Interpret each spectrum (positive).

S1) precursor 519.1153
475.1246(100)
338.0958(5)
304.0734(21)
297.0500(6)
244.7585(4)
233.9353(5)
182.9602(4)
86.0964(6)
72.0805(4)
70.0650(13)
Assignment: Tentative composition C20H24N4NaO9S+. (p = 0.51). Retention time: 232 s.
Assigned peaks: 475.1246 C19H24N4NaO7S+ loss of CO2 | 182.9602 C3H3O7S+ | 86.0964 C5H12N+ | 72.0805 C4H10N+ | 70.0650 C4H8N+

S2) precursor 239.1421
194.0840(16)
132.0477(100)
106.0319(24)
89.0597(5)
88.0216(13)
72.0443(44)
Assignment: Mass differences fit C2H7N to 194.0840. Ranked ion formulas (unconfirmed): C9H23N2O3S+ 0.21. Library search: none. Retention time: 242 s.

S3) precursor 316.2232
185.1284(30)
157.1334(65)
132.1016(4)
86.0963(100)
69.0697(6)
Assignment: Ion C15H30N3O4+, likely [M+H]+ of C15H29N3O4; structure open. (p = 0.80). Retention time: 240 s.
Assigned peaks: 185.1284 C9H17N2O2+ loss of C6H13NO2 | 157.1334 C8H17N2O+ loss of C7H13NO3 | 132.1016 C6H14NO2+ loss of C9H16N2O2 | 86.0963 C5H12N+ | 69.0697 C5H9+

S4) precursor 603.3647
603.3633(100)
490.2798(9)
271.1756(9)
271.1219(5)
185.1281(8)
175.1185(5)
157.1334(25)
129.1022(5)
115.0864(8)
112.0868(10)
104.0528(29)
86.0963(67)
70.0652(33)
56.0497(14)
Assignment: Ion C26H51N8O6S+, likely [M+H]+ of C26H50N8O6S; structure open. (p = 0.80). Retention time: 238 s.
Assigned peaks: 603.3633 precursor | 490.2798 C20H40N7O5S+ loss of C6H11NO | 271.1756 C12H23N4O3+ | 185.1281 C9H17N2O2+ | 175.1185 C6H15N4O2+ | 157.1334 C8H17N2O+ | 129.1022 C6H13N2O+ | 115.0864 C5H11N2O+ | 112.0868 C5H10N3+ | 104.0528 C4H10NS+ | 86.0963 C5H12N+ | 70.0652 C4H8N+ | 56.0497 C3H6N+

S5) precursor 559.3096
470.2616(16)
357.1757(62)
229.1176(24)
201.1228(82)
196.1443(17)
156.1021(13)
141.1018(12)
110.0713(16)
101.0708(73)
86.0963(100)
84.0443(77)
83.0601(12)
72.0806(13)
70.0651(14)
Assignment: Ion C24H43N6O9+, likely [M+H]+ of C24H42N6O9; structure open. (p = 0.80). Retention time: 238 s.
Assigned peaks: 357.1757 C15H25N4O6+ | 229.1176 C10H17N2O4+ | 201.1228 C9H17N2O3+ | 196.1443 C10H18N3O+ | 156.1021 C8H14NO2+ | 141.1018 C7H13N2O+ | 110.0713 C5H8N3+ | 101.0708 C4H9N2O+ | 86.0963 C5H12N+ | 84.0443 C4H6NO+ | 83.0601 C4H7N2+ | 72.0806 C4H10N+ | 70.0651 C4H8N+
Possible structures for C24H42N6O9 [M+H]+ (probability): 10% CC(C)CC(NC(=O)C(N)CC(=O)O)C(=O)NC(CCC(N)=O)C(=O)NC(CC(C)C)C(=O)NC(C)C(=O)O (in silico) | 90% something else

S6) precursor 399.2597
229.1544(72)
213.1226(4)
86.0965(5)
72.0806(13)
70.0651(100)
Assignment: [M+H]+ of C19H34N4O5; a weak lead is CCC(C)C(NC(=O)C1CCCN1C(=O)C(NC(=O)C(C)N)C(C)C)C(=O)O or something close to it. (p = 0.52). Retention time: 237 s.
Assigned peaks: 229.1544 C11H21N2O3+ loss of C8H14N2O2 | 213.1226 C10H17N2O3+ loss of C9H18N2O2 | 86.0965 C5H12N+ | 72.0806 C4H10N+ | 70.0651 C4H8N+
Possible structures for C19H34N4O5 [M+H]+ (probability): 36% CCC(C)C(NC(=O)C1CCCN1C(=O)C(NC(=O)C(C)N)C(C)C)C(=O)O | 3% CC(C)CC(NC(=O)C1CCCN1C(=O)C(NC(=O)C(C)N)C(C)C)C(=O)O (in silico) | 61% something else

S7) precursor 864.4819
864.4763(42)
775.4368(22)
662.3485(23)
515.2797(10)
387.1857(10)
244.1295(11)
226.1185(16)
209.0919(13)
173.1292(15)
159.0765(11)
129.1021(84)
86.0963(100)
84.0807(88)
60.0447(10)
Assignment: Tentative composition C40H66N9O12+. (p = 0.55). Retention time: 250 s.
Assigned peaks: 864.4763 precursor | 662.3485 C31H48N7O9+ | 515.2797 C21H43N2O12+ | 226.1185 C10H16N3O3+ | 209.0919 C10H13N2O3+ | 173.1292 C8H17N2O2+ | 159.0765 C6H11N2O3+ | 129.1021 C6H13N2O+ | 86.0963 C5H12N+ | 84.0807 C5H10N+ | 60.0447 C2H6NO+

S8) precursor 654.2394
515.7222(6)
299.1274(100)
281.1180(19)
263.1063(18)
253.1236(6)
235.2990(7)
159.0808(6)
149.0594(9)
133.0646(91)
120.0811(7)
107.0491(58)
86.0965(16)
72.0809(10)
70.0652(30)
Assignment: Tentative composition C30H40NO15+. (p = 0.80). Retention time: 248 s.
Assigned peaks: 299.1274 C18H19O4+ | 263.1063 C18H15O2+ | 159.0808 C11H11O+ | 149.0594 C9H9O2+ | 133.0646 C9H9O+ | 107.0491 C7H7O+

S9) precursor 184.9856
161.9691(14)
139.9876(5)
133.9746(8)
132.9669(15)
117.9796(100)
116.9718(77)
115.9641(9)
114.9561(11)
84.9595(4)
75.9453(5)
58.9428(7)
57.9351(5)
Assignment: Likely inorganic or metal-containing ion. (p = 0.80). Retention time: 248 s.

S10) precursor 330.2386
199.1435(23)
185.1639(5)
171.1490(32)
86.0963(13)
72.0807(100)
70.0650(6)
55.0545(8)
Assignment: Ion C16H32N3O4+, likely [M+H]+ of C16H31N3O4; structure open. (p = 0.99). Retention time: 237 s.
Assigned peaks: 199.1435 C10H19N2O2+ loss of C6H13NO2 | 185.1639 C10H21N2O+ loss of C6H11NO3 | 171.1490 C9H19N2O+ loss of C7H13NO3 | 86.0963 C5H12N+ | 72.0807 C4H10N+ | 70.0650 C4H8N+ | 55.0545 C4H7+
Possible structures for C16H31N3O4 [M+H]+ (probability): 29% Val-Val-Leu, CC(C)CC(NC(=O)C(NC(=O)C(N)C(C)C)C(C)C)C(=O)O | 18% Val-Val-Ile, CCC(C)C(NC(=O)C(NC(=O)C(N)C(C)C)C(C)C)C(=O)O | 53% something else

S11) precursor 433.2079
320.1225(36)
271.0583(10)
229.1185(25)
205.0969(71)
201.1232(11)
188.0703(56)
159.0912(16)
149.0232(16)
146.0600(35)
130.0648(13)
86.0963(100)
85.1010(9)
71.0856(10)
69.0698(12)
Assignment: [M+H]+ of C21H28N4O6; a weak lead is CCC(C)C(N)C(=O)NC(CC(=O)O)C(=O)NC(Cc1c[nH]c2ccccc12)C(=O)O or something close to it. (p = 0.59). Retention time: 247 s.
Assigned peaks: 271.0583 C13H9N3O4+• | 229.1185 C10H17N2O4+ | 205.0969 C11H13N2O2+ | 201.1232 C9H17N2O3+ | 188.0703 C11H10NO2+ | 159.0912 C10H11N2+ | 149.0232 C8H5O3+ | 146.0600 C9H8NO+ | 130.0648 C9H8N+ | 86.0963 C5H12N+ | 85.1010 C6H13+ | 71.0856 C5H11+ | 69.0698 C5H9+
Possible structures for C21H28N4O6 [M+H]+ (probability): 59% CCC(C)C(N)C(=O)NC(CC(=O)O)C(=O)NC(Cc1c[nH]c2ccccc12)C(=O)O | 41% something else

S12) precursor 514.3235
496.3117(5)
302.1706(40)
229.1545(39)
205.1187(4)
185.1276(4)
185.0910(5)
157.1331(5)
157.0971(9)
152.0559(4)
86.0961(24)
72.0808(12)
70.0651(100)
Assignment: Small ions: 157.1331 C8H17N2O+, 157.0971 C7H13N2O2+, 86.0961 C5H12N+, 72.0808 C4H10N+, 70.0651 C4H8N+. Possible markers: 86.0961 (leucine or isoleucine immonium), 70.0651 (proline immonium). Ranked ion formulas (unconfirmed): C24H44N5O7+ 0.35. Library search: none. Retention time: 242 s.

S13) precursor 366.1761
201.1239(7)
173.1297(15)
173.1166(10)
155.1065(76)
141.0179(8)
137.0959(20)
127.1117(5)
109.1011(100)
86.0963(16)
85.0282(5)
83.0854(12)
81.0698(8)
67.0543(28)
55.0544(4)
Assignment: Ion C15H28NO9+, likely [M+NH4]+ of C15H24O9; structure open. (p = 0.88). Retention time: 249 s.
Assigned peaks: 173.1166 C9H17O3+ loss of C6H11NO6 | 155.1065 C9H15O2+ | 141.0179 C6H5O4+ | 137.0959 C9H13O+ | 127.1117 C8H15O+ | 109.1011 C8H13+ | 85.0282 C4H5O2+ | 83.0854 C6H11+ | 81.0698 C6H9+ | 67.0543 C5H7+ | 55.0544 C4H7+

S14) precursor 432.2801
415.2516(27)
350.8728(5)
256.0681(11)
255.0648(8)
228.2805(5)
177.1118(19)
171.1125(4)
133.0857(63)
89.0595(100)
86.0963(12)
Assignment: [M+NH4]+ of C18H38O10, probably Nonaethylene glycol, OCCOCCOCCOCCOCCOCCOCCOCCOCCO. (p = 0.86). Retention time: 239 s.
Assigned peaks: 177.1118 C8H17O4+ from *CCOCCOCCOCCO | 133.0857 C6H13O3+ from *CCOCCOCCO | 89.0595 C4H9O2+ from *CCOCCO
Possible structures for C18H38O10 [M+NH4]+ (probability): 86% Nonaethylene glycol, OCCOCCOCCOCCOCCOCCOCCOCCOCCO | 14% something else

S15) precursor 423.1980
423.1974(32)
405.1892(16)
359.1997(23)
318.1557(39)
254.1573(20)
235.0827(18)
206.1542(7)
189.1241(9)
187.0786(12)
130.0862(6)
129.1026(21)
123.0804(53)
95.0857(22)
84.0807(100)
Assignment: Ion C18H35N2O5S2+, likely [M+H]+ of C18H34N2O5S2; structure open. (p = 0.80). Retention time: 247 s.
Assigned peaks: 423.1974 precursor | 359.1997 C17H31N2O4S+ loss of CH4OS | 318.1557 C15H28NO2S2+ loss of C3H7NO3 | 254.1573 C14H24NOS+ loss of C4H11NO4S | 235.0827 C10H19O2S2+ loss of C8H16N2O3 | 206.1542 C13H20NO+ | 189.1241 C8H17N2O3+ | 187.0786 C9H15O2S+ | 130.0862 C6H12NO2+ | 129.1026 C6H13N2O+ | 123.0804 C8H11O+ | 95.0857 C7H11+ | 84.0807 C5H10N+

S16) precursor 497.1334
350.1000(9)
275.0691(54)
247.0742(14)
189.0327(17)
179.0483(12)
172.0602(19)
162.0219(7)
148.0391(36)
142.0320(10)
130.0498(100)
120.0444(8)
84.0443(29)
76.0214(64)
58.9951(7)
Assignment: Ion C20H25N4O9S+, likely [M+H]+ of C20H24N4O9S; structure open. (p = 0.81). Retention time: 232 s.
Assigned peaks: 172.0602 C7H10NO4+ | 162.0219 C5H8NO3S+ | 148.0391 C8H6NO2+ | 142.0320 C6H8NOS+ | 130.0498 C5H8NO3+ | 120.0444 C7H6NO+ | 84.0443 C4H6NO+ | 76.0214 C2H6NS+ | 58.9951 C2H3S+

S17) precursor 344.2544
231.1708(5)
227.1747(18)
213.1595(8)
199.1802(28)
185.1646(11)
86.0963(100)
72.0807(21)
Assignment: [M+H]+ of C17H33N3O4; a weak lead is Val-Leu-Ile, CCC(C)C(NC(=O)C(CC(C)C)NC(=O)C(N)C(C)C)C(=O)O or something close to it. (p = 0.51). Retention time: 253 s.
Assigned peaks: 231.1708 C11H23N2O3+ loss of C6H11NO | 227.1747 C12H23N2O2+ loss of C5H11NO2 | 213.1595 C11H21N2O2+ loss of C6H13NO2 | 199.1802 C11H23N2O+ loss of C6H11NO3 | 185.1646 C10H21N2O+ loss of C7H13NO3 | 86.0963 C5H12N+ | 72.0807 C4H10N+

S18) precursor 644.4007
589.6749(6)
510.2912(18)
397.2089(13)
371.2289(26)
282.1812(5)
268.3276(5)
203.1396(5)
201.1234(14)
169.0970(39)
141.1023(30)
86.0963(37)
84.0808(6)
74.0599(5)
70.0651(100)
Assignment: Small ions: 169.0970 C8H13N2O2+, 141.1023 C7H13N2O+, 86.0963 C5H12N+, 84.0808 C5H10N+, 70.0651 C4H8N+. Possible markers: 86.0963 (leucine or isoleucine immonium), 70.0651 (proline immonium). Ranked ion formulas (unconfirmed): C34H54N5O7+ 0.19. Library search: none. Retention time: 253 s.

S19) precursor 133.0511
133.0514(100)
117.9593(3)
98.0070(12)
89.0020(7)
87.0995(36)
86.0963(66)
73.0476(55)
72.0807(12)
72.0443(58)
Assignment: Small ions: 72.0807 C4H10N+, 72.0443 C3H6NO+. Formula: undetermined. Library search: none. Retention time: 243 s.

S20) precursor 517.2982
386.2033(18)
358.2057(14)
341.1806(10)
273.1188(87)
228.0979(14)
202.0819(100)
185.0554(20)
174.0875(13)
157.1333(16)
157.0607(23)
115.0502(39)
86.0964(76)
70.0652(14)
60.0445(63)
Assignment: Tentative composition C22H41N6O8+. (p = 0.76). Retention time: 240 s.
Assigned peaks: 386.2033 C16H28N5O6+ loss of C6H13NO2 | 341.1806 C15H25N4O5+ loss of C7H16N2O3 | 273.1188 C10H17N4O5+ | 228.0979 C9H14N3O4+ | 202.0819 C7H12N3O4+ | 185.0554 C7H9N2O4+ | 174.0875 C6H12N3O3+ | 157.1333 C8H17N2O+ | 157.0607 C6H9N2O3+ | 115.0502 C4H7N2O2+ | 86.0964 C5H12N+ | 70.0652 C4H8N+ | 60.0445 C2H6NO+

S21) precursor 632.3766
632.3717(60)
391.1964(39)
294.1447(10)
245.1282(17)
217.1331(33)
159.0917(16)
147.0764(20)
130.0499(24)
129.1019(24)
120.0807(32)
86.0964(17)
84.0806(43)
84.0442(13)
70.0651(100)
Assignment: Small ions: 159.0917 C10H11N2+, 147.0764 C5H11N2O3+, 130.0499 C5H8NO3+, 129.1019 C6H13N2O+, 120.0807 C8H10N+, 86.0964 C5H12N+, 84.0806 C5H10N+, 84.0442 C4H6NO+, 70.0651 C4H8N+. Possible markers: 159.0917 (tryptophan immonium), 120.0807 (phenylalanine immonium), 86.0964 (leucine or isoleucine immonium). Formula: undetermined. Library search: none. Retention time: 236 s.

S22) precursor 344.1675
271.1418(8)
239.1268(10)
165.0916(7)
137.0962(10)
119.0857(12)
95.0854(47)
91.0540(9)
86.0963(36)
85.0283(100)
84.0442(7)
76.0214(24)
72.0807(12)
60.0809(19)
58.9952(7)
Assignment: Ranked ion formulas (unconfirmed): C20H26NO2S+ 0.77; C14H27NNaO7+ 0.11. Top candidate: [M+H]+ of C20H25NO2S. Under C20H26NO2S+: peaks explained: 165.0916 C10H13O2+, 137.0962 C9H13O+, 119.0857 C9H11+, 95.0854 C7H11+, 91.0540 C7H7+, 86.0963 C5H12N+, 85.0283 C4H5O2+, 84.0442 C4H6NO+, 76.0214 C2H6NS+, 72.0807 C4H10N+, 60.0809 C3H10N+, 58.9952 C2H3S+. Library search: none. Retention time: 247 s.

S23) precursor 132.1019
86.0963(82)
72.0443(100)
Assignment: [M+H]+ of C6H13NO2; a weak lead is Leucine, CC(C)CC(N)C(=O)O or something close to it. (p = 0.68). Retention time: 241 s.
Assigned peaks: 86.0963 C5H12N+ loss of CH2O2 | 72.0443 C3H6NO+ loss of C3H8O
Possible structures for C6H13NO2 [M+H]+ (probability): 68% Leucine, CC(C)CC(N)C(=O)O | 4% Isoleucine, CCC(C)C(N)C(=O)O | 28% something else

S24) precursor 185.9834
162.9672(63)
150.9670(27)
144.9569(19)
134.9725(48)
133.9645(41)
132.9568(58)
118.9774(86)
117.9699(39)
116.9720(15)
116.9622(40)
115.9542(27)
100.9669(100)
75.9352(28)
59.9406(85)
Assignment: Likely inorganic or metal-containing ion. (p = 0.80). Retention time: 252 s.

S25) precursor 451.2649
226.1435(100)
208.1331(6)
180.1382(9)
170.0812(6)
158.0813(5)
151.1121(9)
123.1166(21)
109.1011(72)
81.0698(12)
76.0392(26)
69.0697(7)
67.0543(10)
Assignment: Tentative composition C21H35N6O5+. This spectrum alone may not be enough to confirm it. (p = 0.66). Retention time: 239 s.
Assigned peaks: 226.1435 C12H20NO3+ | 208.1331 C12H18NO2+ | 180.1382 C11H18NO+ | 170.0812 C8H12NO3+ | 158.0813 C7H12NO3+ | 151.1121 C10H15O+ | 123.1166 C9H15+ | 109.1011 C8H13+ | 81.0698 C6H9+ | 76.0392 C2H6NO2+ | 69.0697 C5H9+ | 67.0543 C5H7+

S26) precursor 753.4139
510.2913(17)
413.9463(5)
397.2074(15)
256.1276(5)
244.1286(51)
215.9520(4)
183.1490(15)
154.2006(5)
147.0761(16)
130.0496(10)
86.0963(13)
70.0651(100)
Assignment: Tentative composition C34H57N8O11+. (p = 0.78). Retention time: 250 s.
Assigned peaks: 244.1286 C10H18N3O4+ | 183.1490 C10H19N2O+ | 147.0761 C5H11N2O3+ | 130.0496 C5H8NO3+ | 86.0963 C5H12N+ | 70.0651 C4H8N+

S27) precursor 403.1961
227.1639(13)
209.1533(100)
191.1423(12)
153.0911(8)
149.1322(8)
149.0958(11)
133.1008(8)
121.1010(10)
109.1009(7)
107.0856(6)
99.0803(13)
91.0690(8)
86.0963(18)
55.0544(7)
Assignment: Mass differences fit C6H8O6 to 227.1639. Small ions: 153.0911 C9H13O2+, 149.1322 C11H17+, 149.0958 C10H13O+, 133.1008 C10H13+, 121.1010 C9H13+, 109.1009 C8H13+, 107.0856 C8H11+, 99.0803 C6H11O+, 86.0963 C5H12N+, 55.0544 C4H7+. Possible markers: 86.0963 (leucine or isoleucine immonium). Formula: undetermined. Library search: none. Retention time: 244 s.

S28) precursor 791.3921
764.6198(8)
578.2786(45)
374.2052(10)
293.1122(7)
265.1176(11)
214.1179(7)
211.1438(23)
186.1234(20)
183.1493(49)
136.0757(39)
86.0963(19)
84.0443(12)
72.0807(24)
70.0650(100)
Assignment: Ion C36H55N8O12+, likely [M+H]+ of C36H54N8O12; structure open. (p = 0.79). Retention time: 232 s.
Assigned peaks: 578.2786 C22H40N7O11+ | 293.1122 C14H17N2O5+ | 265.1176 C13H17N2O4+ | 214.1179 C9H16N3O3+ | 211.1438 C11H19N2O2+ | 186.1234 C8H16N3O2+ | 183.1493 C10H19N2O+ | 136.0757 C8H10NO+ | 86.0963 C5H12N+ | 84.0443 C4H6NO+ | 72.0807 C4H10N+ | 70.0650 C4H8N+

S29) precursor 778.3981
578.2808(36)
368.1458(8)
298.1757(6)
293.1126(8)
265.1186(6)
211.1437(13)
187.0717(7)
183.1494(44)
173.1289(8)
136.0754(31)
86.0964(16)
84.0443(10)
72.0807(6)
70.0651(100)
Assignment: Tentative composition C36H56N7O12+. (p = 0.66). Retention time: 233 s.
Assigned peaks: 578.2808 C27H40N5O9+ | 298.1757 C14H24N3O4+ | 293.1126 C14H17N2O5+ | 211.1437 C11H19N2O2+ | 183.1494 C10H19N2O+ | 173.1289 C8H17N2O2+ | 136.0754 C8H10NO+ | 86.0964 C5H12N+ | 84.0443 C4H6NO+ | 72.0807 C4H10N+ | 70.0651 C4H8N+

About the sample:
Organism or sample type: Mus musculus
Mass spectrometer: Q Exactive
Preparation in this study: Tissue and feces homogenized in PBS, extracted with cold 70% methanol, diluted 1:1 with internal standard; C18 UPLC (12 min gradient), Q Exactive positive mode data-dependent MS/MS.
Run details: genotype: wild type; extract: 70% methanol; material: gallbladder
Project: BAAT knockout mouse metabolome
Tags: Mouse, bile acid, BAAT
